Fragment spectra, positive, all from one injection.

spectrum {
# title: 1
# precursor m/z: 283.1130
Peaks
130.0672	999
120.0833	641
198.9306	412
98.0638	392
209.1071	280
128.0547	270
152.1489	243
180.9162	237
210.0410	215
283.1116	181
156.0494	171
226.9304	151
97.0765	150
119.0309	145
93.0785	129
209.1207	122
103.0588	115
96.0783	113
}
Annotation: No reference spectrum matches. Formula: undetermined. Small ions: 97.0765 C5H9N2+. Elutes at 1.3 min.

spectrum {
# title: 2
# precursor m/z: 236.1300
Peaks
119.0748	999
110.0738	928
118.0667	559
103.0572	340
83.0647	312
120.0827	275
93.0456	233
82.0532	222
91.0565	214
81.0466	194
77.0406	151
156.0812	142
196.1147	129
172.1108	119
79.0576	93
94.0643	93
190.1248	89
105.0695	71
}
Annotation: C13H18NO3+; most likely C13H17NO3 as [M+H]+. No structure assigned. Some main peaks are unassigned, so the spectrum may be mixed. Elutes at 1.4 min.

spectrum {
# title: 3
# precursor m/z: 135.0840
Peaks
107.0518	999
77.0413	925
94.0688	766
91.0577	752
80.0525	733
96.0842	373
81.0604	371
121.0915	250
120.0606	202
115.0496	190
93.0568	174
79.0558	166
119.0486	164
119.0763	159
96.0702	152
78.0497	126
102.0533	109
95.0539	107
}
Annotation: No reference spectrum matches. Formula: undetermined. Precursor loses C2H4 to 107.0518. Elutes at 1.5 min.

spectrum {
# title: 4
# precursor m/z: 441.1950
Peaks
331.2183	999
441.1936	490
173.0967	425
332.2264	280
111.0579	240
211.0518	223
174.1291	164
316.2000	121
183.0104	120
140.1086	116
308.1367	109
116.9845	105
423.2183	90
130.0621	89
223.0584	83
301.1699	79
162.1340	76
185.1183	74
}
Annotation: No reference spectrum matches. Formula: undetermined. Small ions: 174.1291 C12H16N+, 140.1086 C8H14NO+. Elutes at 1.5 min.

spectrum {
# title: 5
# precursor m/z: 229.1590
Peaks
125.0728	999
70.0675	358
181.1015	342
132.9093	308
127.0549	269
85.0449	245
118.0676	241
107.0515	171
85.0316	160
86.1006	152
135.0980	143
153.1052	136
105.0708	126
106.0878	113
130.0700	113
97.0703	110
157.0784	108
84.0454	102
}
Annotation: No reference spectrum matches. Formula: undetermined. Small ions: 127.0549 C10H7+, 105.0708 C8H9+. Elutes at 1.3 min.

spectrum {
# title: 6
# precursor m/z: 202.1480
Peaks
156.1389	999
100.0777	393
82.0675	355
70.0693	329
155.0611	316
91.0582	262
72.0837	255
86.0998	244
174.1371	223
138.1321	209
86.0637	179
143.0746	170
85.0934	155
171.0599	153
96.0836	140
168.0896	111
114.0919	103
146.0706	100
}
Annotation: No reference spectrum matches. Formula: undetermined. Precursor loses C3H9N to 143.0746, CH2O2 + H2O to 138.1321. Elutes at 1.3 min.

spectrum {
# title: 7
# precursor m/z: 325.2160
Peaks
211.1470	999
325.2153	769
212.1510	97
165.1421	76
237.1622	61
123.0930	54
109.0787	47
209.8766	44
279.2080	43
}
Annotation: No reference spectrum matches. Formula candidates: C15H34O5P+ (score 0.35, explains 55%). Small ions: 123.0930 C7H11N2+. Elutes at 1.2 min.

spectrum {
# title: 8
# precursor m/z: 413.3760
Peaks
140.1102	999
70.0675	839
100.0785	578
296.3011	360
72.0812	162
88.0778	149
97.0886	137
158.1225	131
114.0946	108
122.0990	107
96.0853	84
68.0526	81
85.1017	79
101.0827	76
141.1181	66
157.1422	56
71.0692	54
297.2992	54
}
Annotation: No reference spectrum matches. Formula: undetermined. Small ions: 85.1017 C6H13+, 72.0812 C4H10N+. Elutes at 1.4 min.

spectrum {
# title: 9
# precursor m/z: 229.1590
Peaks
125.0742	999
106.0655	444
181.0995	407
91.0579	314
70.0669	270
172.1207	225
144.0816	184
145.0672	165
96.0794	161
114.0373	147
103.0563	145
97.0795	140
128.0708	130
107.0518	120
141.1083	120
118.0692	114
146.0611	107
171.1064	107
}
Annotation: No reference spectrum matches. Formula: undetermined. Elutes at 1.2 min.

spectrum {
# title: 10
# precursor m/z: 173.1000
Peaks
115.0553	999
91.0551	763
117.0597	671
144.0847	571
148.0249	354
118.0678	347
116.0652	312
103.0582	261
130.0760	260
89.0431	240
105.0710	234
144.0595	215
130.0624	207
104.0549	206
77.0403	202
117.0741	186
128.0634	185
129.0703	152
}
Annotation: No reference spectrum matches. Formula: undetermined. Elutes at 1.5 min.

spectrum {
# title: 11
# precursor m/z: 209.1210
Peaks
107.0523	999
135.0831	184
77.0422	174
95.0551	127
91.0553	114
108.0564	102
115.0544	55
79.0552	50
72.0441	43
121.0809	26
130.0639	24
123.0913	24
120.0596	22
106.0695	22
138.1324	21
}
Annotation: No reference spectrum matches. Formula: undetermined. Elutes at 1.5 min.

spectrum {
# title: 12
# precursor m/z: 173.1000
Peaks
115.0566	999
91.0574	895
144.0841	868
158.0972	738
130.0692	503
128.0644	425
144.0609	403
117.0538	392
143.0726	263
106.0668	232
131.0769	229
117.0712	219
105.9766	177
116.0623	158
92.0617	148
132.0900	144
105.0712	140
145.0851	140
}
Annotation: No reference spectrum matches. Formula: undetermined. Elutes at 1.5 min.

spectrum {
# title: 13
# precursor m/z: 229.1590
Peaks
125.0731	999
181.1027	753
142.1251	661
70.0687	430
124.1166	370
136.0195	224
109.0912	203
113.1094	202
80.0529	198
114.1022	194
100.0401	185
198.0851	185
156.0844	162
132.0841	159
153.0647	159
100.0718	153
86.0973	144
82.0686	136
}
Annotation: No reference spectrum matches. Formula: undetermined. Elutes at 1.2 min.

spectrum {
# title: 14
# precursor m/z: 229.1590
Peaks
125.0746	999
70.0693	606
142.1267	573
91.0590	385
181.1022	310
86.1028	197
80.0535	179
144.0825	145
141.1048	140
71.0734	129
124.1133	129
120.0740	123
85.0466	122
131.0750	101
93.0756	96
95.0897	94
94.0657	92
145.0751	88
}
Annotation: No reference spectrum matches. Formula: undetermined. Elutes at 1.2 min.

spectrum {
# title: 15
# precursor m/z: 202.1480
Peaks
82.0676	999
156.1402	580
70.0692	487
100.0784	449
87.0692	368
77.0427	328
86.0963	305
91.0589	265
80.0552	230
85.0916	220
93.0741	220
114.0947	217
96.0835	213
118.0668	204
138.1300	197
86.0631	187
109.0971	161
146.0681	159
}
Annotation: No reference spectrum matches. Formula: undetermined. Elutes at 1.4 min.

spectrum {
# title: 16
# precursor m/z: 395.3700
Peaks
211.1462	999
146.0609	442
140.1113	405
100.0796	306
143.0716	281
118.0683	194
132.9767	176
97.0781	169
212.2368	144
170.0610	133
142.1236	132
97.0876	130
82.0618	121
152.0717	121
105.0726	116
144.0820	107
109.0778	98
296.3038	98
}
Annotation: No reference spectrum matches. Formula: undetermined. Small ions: 152.0717 C8H10NO2+, 144.0820 C10H10N+, 143.0716 C7H11O3+, 142.1236 C8H16NO+. Elutes at 1.3 min.

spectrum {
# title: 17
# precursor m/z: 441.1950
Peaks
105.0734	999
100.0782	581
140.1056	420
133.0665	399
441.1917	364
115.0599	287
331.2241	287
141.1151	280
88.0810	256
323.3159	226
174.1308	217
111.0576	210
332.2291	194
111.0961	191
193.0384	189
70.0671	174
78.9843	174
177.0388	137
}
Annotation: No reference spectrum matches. Formula: undetermined. Elutes at 1.5 min.

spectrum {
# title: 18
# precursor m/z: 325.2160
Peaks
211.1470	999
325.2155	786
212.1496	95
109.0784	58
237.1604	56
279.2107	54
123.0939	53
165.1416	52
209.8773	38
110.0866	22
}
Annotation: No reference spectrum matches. Formula candidates: C15H34O5P+ (score 0.36, explains 60%). Elutes at 1.2 min.

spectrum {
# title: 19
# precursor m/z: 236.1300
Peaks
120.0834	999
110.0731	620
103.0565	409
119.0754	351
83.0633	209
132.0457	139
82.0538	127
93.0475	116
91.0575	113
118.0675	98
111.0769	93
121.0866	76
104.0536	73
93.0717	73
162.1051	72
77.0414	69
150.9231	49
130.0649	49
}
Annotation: C13H18NO3+; most likely C13H17NO3 as [M+H]+. No structure assigned. Some main peaks are unassigned, so the spectrum may be mixed. Elutes at 1.4 min.

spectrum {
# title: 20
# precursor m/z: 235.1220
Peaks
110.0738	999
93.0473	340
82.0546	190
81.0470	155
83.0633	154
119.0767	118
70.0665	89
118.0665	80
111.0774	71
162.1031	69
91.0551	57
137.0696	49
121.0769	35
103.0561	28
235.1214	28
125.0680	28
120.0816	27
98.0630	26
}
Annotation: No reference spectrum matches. Formula: undetermined. Small ions: 118.0665 C8H8N+, 91.0551 C7H7+. Elutes at 1.3 min.

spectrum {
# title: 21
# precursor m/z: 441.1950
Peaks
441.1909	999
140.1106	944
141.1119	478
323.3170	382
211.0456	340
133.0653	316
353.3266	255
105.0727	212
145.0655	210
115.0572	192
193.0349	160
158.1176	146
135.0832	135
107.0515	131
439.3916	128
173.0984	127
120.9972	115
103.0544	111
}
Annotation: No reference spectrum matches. Formula: undetermined. Small ions: 103.0544 C8H7+. Elutes at 1.5 min.

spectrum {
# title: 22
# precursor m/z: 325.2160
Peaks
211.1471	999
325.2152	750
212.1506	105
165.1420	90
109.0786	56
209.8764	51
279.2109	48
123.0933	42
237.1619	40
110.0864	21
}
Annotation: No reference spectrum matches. Formula candidates: C15H34O5P+ (score 0.33, explains 58%). Elutes at 1.2 min.

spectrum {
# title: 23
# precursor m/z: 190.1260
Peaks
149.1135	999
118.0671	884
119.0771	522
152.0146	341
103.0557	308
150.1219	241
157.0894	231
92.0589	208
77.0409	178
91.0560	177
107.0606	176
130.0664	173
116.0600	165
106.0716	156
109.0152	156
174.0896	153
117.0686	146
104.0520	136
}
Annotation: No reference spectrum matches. Formula: undetermined. Elutes at 1.4 min.

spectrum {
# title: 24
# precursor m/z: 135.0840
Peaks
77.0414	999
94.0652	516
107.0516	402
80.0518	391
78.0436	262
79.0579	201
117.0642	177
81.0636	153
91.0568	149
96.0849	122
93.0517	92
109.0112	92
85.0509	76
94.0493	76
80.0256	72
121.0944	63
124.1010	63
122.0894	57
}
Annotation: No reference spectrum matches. Formula: undetermined. Precursor loses C2H4 to 107.0516. Elutes at 1.5 min.

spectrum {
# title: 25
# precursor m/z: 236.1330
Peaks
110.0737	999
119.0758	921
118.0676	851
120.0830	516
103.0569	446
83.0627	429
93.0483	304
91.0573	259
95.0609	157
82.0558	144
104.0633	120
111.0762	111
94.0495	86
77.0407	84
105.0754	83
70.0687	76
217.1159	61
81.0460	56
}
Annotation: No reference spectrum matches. Formula: undetermined. Elutes at 1.4 min.

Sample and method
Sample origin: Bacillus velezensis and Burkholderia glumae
Instrument: Xevo G2 Q-Tof
Preparation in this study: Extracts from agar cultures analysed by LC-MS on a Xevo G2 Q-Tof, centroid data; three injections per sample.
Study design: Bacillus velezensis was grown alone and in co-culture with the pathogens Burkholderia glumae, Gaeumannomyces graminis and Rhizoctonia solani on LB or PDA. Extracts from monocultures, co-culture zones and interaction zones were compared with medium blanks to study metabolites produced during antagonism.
This injection: treatment: co-culture with B. glumae; setting: co-culture zone, pathogen side
Data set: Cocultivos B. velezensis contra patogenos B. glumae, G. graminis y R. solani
